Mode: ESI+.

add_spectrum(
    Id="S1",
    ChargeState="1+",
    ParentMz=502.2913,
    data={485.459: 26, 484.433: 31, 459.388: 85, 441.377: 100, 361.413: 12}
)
Ion formula C23H46NNaO7P+; adduct and structure open. This scan alone may not settle the call. Some main peaks are unassigned, so the spectrum may be mixed. tR 20.2 min.

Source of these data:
Source: Mus musculus; MERS coronavirus
Acquired on: LTQ Orbitrap Velos
Study design: Lipidomics of lungs from hDPP4 transgenic mice infected with mouse-adapted icMERS-CoV at two doses, compared with mock-infected controls, sampled on days 2, 4 and 7. The study is part of a multi-omics compendium of host responses to viral infection.
Strain: C57BL/6J-hDPP4
Material: lung
Time: day 7
Method: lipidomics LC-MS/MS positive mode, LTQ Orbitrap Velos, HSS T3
Treatment: icMERS-CoV MA1 infection, 5x10^6 pfu
Dose: 5x10^6 pfu
Study: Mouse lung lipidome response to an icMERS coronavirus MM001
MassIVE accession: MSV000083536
